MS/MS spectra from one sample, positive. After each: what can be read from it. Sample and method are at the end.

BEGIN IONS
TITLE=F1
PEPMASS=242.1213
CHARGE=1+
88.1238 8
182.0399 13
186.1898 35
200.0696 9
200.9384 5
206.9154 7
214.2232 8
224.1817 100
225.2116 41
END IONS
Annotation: Tentative composition C12H20NO2S+. A better scan would help confirm this. Much of the strong signal is not assigned to this ion. Elutes at 3.5 min.

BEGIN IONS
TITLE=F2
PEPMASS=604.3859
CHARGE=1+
121.0651 7 C8H9O+
163.0759 15 C10H11O2+
177.1281 86 C12H17O+ from *Cc1cc(C)c(O)c(C(C)(C)C)c1
207.1024 84 C12H15O3+
219.1389 10 C14H19O2+ from *C(=O)CCc1cc(C)c(O)c(C(C)(C)C)c1
263.1651 100 C16H23O3+ from *CCOC(=O)CCc1cc(C)c(O)c(C(C)(C)C)c1
END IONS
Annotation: Likely Cc1cc(CCC(=O)OCCOCCOCCOC(=O)CCc2cc(C)c(O)c(C(C)(C)C)c2)cc(C(C)(C)C)c1O (C34H50O8, [M+NH4]+). Class: Benzene and substituted derivatives. Confidence 0.83. Elutes at 3.5 min.
Candidates for C34H50O8 [M+NH4]+, with the chance of each: Cc1cc(CCC(=O)OCCOCCOCCOC(=O)CCc2cc(C)c(O)c(C(C)(C)C)c2)cc(C(C)(C)C)c1O: 0.83 | something else: 0.17

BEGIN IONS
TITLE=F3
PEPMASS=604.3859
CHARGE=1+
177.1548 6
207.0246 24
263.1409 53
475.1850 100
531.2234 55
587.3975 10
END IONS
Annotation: Ion formula C34H54NO8+; adduct and structure open. A better scan would help confirm this. Much of the strong signal is not assigned to this ion. Elutes at 3.6 min.

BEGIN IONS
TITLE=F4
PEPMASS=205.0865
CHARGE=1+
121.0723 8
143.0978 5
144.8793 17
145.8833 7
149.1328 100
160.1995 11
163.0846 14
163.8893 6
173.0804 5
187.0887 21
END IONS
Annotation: Tentative composition C12H13O3+. A better scan would help confirm this. Much of the strong signal is not assigned to this ion. Elutes at 3.6 min.

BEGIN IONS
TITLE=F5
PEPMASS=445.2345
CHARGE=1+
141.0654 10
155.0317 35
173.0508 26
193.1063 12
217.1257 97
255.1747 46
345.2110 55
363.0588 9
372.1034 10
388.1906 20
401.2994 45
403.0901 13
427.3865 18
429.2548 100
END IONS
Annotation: Likely siloxane background ion. A better scan would help confirm this. Confidence 0.93. Elutes at 3.8 min.

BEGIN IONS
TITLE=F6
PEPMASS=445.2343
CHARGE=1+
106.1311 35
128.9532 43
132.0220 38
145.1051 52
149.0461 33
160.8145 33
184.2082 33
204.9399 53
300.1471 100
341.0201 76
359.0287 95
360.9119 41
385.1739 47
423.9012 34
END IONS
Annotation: Likely siloxane background ion. A better scan would help confirm this. Confidence 0.93. Elutes at 3.9 min.

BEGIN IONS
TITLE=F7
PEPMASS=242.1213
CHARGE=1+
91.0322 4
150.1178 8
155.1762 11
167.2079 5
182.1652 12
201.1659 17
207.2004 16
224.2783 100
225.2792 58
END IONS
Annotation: Tentative composition C12H20NO2S+. A better scan would help confirm this. Much of the strong signal is not assigned to this ion. Elutes at 4.0 min.

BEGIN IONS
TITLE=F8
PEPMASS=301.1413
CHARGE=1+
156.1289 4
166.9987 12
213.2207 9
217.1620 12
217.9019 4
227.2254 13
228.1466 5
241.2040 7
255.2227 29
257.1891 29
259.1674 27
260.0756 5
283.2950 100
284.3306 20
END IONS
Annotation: Ion formula C16H22NaO4+; adduct and structure open. This ion alone may not settle the call. Much of the strong signal is not assigned to this ion. Elutes at 4.0 min.

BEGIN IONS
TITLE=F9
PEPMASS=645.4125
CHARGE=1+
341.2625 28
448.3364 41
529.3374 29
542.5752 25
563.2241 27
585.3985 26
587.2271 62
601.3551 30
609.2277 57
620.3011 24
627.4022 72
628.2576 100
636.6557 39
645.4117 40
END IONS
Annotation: Losses from the precursor: H2O to 627.4022. No formula scored well. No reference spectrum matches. Elutes at 4.1 min.

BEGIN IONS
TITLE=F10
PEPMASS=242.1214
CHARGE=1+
106.0652 2 C7H8N+ loss of C5H12O2S
196.0435 1
196.0795 1 C10H14NOS+ loss of C2H6O
214.0907 1 C10H16NO2S+ loss of C2H4
224.1656 1
242.1215 100 C12H20NO2S+ (precursor)
END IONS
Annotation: Tentative composition C12H20NO2S+. Confidence 0.64. Elutes at 4.1 min.

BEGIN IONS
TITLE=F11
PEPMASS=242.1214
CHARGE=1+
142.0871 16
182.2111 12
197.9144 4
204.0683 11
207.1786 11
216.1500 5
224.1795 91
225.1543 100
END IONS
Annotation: Tentative composition C12H20NO2S+. A better scan would help confirm this. Much of the strong signal is not assigned to this ion. Elutes at 4.2 min.

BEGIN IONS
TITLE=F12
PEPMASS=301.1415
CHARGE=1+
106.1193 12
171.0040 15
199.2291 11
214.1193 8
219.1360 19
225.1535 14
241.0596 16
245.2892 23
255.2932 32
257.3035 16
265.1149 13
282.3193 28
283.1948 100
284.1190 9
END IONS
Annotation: Ion formula C16H22NaO4+; adduct and structure open. This ion alone may not settle the call. Much of the strong signal is not assigned to this ion. Elutes at 4.4 min.

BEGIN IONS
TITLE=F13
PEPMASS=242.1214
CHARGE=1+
106.0653 2 C7H8N+ loss of C5H12O2S
137.0607 1 C8H9O2+ loss of C4H11NS
196.0429 1
196.0793 1 C10H14NOS+ loss of C2H6O
214.0900 1 C10H16NO2S+ loss of C2H4
224.1654 1
242.1216 100 C12H20NO2S+ (precursor)
END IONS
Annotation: Likely formula C12H19NO2S ([M+H]+, ion C12H20NO2S+). A better scan would help confirm this. Confidence 0.76. Elutes at 4.4 min.

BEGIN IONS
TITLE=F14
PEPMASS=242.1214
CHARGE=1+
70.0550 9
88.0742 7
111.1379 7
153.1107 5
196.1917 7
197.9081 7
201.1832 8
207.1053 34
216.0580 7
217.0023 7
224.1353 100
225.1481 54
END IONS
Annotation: Tentative composition C12H20NO2S+. A better scan would help confirm this. Much of the strong signal is not assigned to this ion. Elutes at 4.4 min.

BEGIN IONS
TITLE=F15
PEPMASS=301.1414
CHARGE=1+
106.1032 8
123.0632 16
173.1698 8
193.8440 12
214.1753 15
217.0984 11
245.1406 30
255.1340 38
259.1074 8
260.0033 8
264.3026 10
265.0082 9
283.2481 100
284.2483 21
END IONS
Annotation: Ion formula C16H22NaO4+; adduct and structure open. This ion alone may not settle the call. Elutes at 4.5 min.

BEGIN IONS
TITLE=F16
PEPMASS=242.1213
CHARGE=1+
100.1124 1 C6H14N+ loss of C6H6O2S
106.0652 2 C7H8N+ loss of C5H12O2S
196.0434 1
196.0796 1 C10H14NOS+ loss of C2H6O
207.1390 1
213.0463 1
214.0903 1 C10H16NO2S+ loss of C2H4
224.1654 1
242.1216 100 C12H20NO2S+ (precursor)
END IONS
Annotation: Tentative composition C12H20NO2S+. A better scan would help confirm this. Confidence 0.70. Elutes at 4.5 min.

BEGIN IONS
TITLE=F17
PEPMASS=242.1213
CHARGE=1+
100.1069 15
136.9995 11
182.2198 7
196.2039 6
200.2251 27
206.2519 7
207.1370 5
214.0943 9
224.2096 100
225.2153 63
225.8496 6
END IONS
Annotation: Tentative composition C12H20NO2S+. A better scan would help confirm this. Much of the strong signal is not assigned to this ion. Elutes at 4.6 min.

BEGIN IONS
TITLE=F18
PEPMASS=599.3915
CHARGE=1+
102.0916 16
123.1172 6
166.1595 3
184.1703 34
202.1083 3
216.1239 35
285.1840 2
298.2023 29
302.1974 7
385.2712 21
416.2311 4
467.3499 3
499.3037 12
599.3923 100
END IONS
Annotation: Low-mass fragments fit 166.1595 C11H20N+, 123.1172 C9H15+, 102.0916 C5H12NO+. No formula scored well. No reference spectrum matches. Elutes at 4.6 min.

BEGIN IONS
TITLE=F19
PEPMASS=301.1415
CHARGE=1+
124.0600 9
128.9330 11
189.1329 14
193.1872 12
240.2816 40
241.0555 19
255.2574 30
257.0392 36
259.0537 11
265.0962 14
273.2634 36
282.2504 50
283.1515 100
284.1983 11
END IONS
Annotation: Tentative composition C16H22NaO4+. A better scan would help confirm this. Much of the strong signal is not assigned to this ion. Elutes at 4.7 min.

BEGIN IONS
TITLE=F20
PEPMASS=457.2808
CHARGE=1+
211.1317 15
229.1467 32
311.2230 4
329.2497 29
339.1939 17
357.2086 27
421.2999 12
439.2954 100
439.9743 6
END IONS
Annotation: Tentative composition C24H41O8+. A better scan would help confirm this. Much of the strong signal is not assigned to this ion. Elutes at 4.9 min.

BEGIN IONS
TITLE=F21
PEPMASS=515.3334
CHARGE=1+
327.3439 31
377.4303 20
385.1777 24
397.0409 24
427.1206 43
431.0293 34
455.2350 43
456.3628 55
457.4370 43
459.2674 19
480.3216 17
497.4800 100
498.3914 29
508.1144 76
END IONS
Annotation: Ion formula C26H47N2O8+; adduct and structure open. This ion alone may not settle the call. Much of the strong signal is not assigned to this ion. Elutes at 5.1 min.

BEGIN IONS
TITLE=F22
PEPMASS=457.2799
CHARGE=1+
101.0599 8 C5H9O2+
111.0443 25 C6H7O2+
129.0551 21 C6H9O3+
141.0915 5 C8H13O2+
147.0658 4 C6H11O4+
147.1175 1 C11H15+
175.1119 1 C12H15O+
193.1231 4 C12H17O2+
211.1337 21 C12H19O3+
229.1442 13 C12H21O4+
339.1808 2 C18H27O6+ loss of C6H14O2
457.2785 100 C24H41O8+ (precursor)
END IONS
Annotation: Tentative composition C24H41O8+. Confidence 0.82. Elutes at 5.1 min.

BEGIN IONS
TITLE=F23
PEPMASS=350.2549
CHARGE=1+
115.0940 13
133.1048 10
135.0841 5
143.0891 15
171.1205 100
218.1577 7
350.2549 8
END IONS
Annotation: Candidate ion formulas, none certain: C18H40NOS2+ 0.16. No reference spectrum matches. Elutes at 5.2 min.

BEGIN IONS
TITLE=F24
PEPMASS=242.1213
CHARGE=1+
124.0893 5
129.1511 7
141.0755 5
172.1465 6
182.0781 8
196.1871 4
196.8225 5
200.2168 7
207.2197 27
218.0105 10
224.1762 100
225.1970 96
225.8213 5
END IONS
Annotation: Tentative composition C12H20NO2S+. A better scan would help confirm this. Much of the strong signal is not assigned to this ion. Elutes at 5.3 min.

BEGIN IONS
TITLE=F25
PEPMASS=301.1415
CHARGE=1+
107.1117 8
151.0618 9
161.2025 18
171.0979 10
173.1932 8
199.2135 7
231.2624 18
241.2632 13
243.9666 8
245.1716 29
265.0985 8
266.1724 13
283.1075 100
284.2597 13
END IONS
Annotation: Ion formula C16H22NaO4+; adduct and structure open. This ion alone may not settle the call. Elutes at 5.4 min.

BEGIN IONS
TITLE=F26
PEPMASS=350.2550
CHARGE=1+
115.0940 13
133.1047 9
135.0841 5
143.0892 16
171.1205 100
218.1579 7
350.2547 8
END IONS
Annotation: Candidate ion formulas, none certain: C18H40NOS2+ 0.09. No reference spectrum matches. Elutes at 5.4 min.

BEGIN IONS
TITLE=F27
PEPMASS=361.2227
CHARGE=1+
95.0858 7 C7H11+
105.0638 5
111.0086 7 C5H3O3+
119.0860 10 C9H11+
129.0186 100 C5H5O4+
129.8439 6
135.1150 5
139.0019 6
185.0815 56 C9H13O4+ loss of C9H20O3
220.9731 13
249.0245 19
275.0509 8
350.3454 6
END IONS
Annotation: Likely Tributyl citrate, CCCCOC(=O)CC(O)(CC(=O)OCCCC)C(=O)OCCCC (C18H32O7, [M+H]+). Class: Carboxylic acids and derivatives. Confidence 0.87. Elutes at 5.5 min.
Candidates for C18H32O7 [M+H]+, with the chance of each: Tributyl citrate, CCCCOC(=O)CC(O)(CC(=O)OCCCC)C(=O)OCCCC: 0.87 | something else: 0.13

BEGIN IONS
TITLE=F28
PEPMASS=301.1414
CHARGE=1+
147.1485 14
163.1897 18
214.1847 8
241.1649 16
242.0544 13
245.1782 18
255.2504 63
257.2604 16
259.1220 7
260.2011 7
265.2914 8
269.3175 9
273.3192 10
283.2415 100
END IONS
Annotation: Ion formula C16H22NaO4+; adduct and structure open. This ion alone may not settle the call. Much of the strong signal is not assigned to this ion. Elutes at 5.5 min.

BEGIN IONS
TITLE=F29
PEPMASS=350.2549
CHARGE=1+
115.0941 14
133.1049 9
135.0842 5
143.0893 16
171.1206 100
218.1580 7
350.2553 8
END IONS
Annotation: Candidate ion formulas, none certain: C18H40NOS2+ 0.15. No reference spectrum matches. Elutes at 5.6 min.

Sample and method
Organism: Homo sapiens
MS platform: LTQ Orbitrap Velos
Material: cultured cells (lipid extract)
Method: positive ion mode lipidomics, LC-MS/MS
Strain: Huh7 cell line
Time: 72 h
Dose: 5 uM
Dataset: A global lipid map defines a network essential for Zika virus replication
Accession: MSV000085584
